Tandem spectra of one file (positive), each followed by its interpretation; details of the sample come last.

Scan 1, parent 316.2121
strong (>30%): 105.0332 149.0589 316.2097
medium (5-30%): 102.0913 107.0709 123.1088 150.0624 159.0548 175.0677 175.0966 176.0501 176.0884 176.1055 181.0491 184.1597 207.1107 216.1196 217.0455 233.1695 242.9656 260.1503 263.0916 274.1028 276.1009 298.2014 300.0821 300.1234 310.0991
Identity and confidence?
Neutral losses: H2O to 298.2014, C4H8 to 260.1503. By mass alone: 107.0709 C4H11O3+. Eluted at 129 s.

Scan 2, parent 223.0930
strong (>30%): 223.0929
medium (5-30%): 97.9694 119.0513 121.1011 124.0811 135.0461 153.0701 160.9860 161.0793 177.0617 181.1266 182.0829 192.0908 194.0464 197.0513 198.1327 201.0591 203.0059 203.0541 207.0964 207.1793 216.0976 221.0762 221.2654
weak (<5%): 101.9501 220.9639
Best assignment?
Tentative composition C10H16NaO4+. Another ion of the same compound would help confirm this. Eluted at 131 s.

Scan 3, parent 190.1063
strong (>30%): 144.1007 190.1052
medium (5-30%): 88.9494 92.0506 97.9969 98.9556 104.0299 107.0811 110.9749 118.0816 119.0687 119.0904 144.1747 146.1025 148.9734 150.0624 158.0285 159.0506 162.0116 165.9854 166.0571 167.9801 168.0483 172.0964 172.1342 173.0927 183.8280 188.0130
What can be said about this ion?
Neutral losses: H2O to 172.0964, CH2O2 to 144.1007. Ion formula C8H16NO4+; adduct and structure open. Some main peaks are unassigned, so the spectrum may be mixed. Eluted at 131 s.

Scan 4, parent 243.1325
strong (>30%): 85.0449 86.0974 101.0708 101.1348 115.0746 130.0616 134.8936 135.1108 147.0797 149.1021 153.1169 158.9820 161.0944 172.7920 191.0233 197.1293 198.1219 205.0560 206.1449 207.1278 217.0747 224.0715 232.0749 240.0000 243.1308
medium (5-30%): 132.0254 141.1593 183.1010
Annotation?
By mass alone: 101.0708 C4H9N2O+. Eluted at 131 s.

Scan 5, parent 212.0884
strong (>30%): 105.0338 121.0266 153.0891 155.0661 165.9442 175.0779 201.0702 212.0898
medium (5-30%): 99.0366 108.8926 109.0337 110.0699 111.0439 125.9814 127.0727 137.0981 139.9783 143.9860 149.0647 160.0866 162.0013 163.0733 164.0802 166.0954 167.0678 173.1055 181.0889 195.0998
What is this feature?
Neutral losses: CH3NO to 167.0678, C3H9NO2 to 121.0266. Ion formula C8H15NNaO4+; adduct and structure open. Another ion of the same compound would help confirm this. Eluted at 132 s.

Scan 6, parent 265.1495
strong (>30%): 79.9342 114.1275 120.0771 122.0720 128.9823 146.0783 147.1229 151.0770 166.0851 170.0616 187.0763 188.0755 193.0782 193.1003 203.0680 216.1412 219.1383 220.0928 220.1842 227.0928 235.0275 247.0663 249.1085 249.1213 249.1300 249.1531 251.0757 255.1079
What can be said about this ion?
Neutral losses: C2H7N to 220.0928. By mass alone: 147.1229 C5H15N4O+. Eluted at 133 s.

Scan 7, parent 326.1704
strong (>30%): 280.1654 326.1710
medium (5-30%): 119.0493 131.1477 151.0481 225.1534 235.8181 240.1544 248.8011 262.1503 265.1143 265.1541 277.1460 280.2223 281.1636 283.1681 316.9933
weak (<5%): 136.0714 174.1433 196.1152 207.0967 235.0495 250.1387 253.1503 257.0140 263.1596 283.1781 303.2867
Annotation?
Neutral losses: CH2O2 to 280.1654. Candidate ion formulas, none certain: C15H24N3O5+, score 0.23. Eluted at 135 s.

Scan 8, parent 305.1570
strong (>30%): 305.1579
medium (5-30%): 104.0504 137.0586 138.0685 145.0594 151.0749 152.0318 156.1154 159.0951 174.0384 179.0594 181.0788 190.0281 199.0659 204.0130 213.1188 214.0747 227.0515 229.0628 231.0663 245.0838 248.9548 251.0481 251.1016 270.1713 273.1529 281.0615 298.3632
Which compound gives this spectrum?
Tentative composition C12H26NaO7+. Another ion of the same compound would help confirm this. Eluted at 135 s.

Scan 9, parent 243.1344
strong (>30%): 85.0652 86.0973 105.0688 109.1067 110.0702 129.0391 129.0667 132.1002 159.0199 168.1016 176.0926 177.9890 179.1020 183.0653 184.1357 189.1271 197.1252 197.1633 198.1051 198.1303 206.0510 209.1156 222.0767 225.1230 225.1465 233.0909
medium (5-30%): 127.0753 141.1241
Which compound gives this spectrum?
Neutral losses: H2O to 225.1230, C2H5NO2 to 168.1016. By mass alone: 86.0973 C5H12N+, 85.0652 C5H9O+. Often a marker: 86.0973 (leucine or isoleucine immonium); isomers are possible. Eluted at 135 s.

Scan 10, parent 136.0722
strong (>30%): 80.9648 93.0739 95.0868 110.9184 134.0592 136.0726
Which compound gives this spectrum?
Tentative composition C6H11NNaO+. Another ion of the same compound would help confirm this. Some main peaks are unassigned, so the spectrum may be mixed. Eluted at 138 s.

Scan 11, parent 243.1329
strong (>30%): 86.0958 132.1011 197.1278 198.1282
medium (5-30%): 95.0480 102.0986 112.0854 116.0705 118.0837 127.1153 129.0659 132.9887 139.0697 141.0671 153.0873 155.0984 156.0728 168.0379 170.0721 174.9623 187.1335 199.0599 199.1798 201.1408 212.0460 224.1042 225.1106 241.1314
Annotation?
Neutral losses: CH2O2 to 197.1278. By mass alone: 116.0705 C5H10NO2+, 86.0958 C5H12N+. Often a marker: 86.0958 (leucine or isoleucine immonium); isomers are possible. Candidate ion formulas, none certain: C11H19N2O4+, score 0.26. Eluted at 139 s.

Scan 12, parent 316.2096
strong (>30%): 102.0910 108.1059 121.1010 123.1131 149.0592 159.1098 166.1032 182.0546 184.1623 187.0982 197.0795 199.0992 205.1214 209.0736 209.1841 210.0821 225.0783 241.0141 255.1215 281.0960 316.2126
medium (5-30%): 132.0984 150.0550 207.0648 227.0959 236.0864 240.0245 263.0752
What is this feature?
Tentative composition C16H30NO5+. This spectrum alone may not be enough to confirm it. Some main peaks are unassigned, so the spectrum may be mixed. Eluted at 140 s.

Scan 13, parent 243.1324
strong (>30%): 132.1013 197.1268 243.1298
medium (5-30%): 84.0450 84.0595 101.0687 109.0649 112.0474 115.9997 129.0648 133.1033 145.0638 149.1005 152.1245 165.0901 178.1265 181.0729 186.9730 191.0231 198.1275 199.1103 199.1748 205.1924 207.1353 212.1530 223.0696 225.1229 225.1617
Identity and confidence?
Neutral losses: H2O to 225.1229, CH2O2 to 197.1268. By mass alone: 129.0648 C5H9N2O2+. Candidate ion formulas, none certain: C11H19N2O4+, score 0.73. If right, neutral C11H18N2O4, [M+H]+. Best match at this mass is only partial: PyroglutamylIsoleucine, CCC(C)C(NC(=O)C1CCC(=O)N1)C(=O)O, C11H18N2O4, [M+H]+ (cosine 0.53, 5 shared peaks). Eluted at 140 s.

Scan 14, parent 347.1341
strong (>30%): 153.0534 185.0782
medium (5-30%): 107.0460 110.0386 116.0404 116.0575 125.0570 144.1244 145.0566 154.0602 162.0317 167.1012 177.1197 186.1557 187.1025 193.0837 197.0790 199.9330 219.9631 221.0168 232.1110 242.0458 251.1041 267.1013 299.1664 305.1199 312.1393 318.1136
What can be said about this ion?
Ion formula C15H23O9+; adduct and structure open. A better scan would help confirm this. Some main peaks are unassigned, so the spectrum may be mixed. Eluted at 141 s.

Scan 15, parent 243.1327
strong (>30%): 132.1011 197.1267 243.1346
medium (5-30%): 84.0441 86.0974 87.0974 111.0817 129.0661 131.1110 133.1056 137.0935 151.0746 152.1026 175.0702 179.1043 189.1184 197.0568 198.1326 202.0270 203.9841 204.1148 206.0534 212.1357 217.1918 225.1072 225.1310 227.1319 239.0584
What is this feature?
Neutral losses: CH2O2 to 197.1267, C5H8 to 175.0702. Assigned ions: 197.1267 C10H17N2O2+, 132.1011 C6H14NO2+. C11H19N2O4+; most likely C11H18N2O4 as [M+H]+. No structure assigned. Eluted at 142 s.

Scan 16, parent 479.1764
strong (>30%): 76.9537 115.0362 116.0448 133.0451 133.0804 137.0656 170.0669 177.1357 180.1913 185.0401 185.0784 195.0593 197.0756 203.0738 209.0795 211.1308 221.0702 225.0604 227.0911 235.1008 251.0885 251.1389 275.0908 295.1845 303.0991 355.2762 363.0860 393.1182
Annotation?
Ion formula C20H31O13+; adduct and structure open. A better scan would help confirm this. Some main peaks are unassigned, so the spectrum may be mixed. Eluted at 143 s.

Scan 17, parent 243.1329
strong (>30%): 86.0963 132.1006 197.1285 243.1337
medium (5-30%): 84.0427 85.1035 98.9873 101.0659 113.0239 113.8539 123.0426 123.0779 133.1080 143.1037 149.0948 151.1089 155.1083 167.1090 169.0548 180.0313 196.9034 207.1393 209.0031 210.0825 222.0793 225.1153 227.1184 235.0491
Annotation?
Neutral losses: CH2O2 to 197.1285. Fragments: 197.1285 C10H17N2O2+, 132.1006 C6H14NO2+, 113.0239 C5H5O3+, 86.0963 C5H12N+. C11H19N2O4+; most likely C11H18N2O4 as [M+H]+. No structure assigned. Likely class: Carboxylic acids and derivatives. Eluted at 143 s.
Candidates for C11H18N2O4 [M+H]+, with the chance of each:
- Pyroglutamylleucine, CC(C)CC(NC(=O)C1CCC(=O)N1)C(=O)O, p=13%
- PyroglutamylIsoleucine, CCC(C)C(NC(=O)C1CCC(=O)N1)C(=O)O, p=3%
- something else, p=84%

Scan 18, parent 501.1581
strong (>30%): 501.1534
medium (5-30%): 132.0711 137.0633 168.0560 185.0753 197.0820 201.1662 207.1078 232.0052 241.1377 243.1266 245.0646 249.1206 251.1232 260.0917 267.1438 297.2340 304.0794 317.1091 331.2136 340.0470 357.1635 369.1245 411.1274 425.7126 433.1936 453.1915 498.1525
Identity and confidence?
Tentative composition C20H30NaO13+. Another ion of the same compound would help confirm this. Eluted at 143 s.

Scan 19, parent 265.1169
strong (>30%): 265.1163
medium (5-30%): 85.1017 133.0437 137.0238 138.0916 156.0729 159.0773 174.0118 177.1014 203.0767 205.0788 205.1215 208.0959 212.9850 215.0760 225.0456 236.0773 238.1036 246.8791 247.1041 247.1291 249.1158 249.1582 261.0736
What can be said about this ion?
Tentative composition C11H18N2NaO4+. Another ion of the same compound would help confirm this. Eluted at 144 s.

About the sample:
Source: Homo sapiens
Mass spectrometer: maXis
Study design: Forensic study of skin chemistry from swabs of volunteers' hands (fingers and palm) and of their personal objects such as phones, keys and wallets. Samples come from many healthy volunteers, analysed by LC-MS/MS.
Extract: ethanol-water (1:1)
Clinical group: healthy
Material: skin swab, pinky finger
Method: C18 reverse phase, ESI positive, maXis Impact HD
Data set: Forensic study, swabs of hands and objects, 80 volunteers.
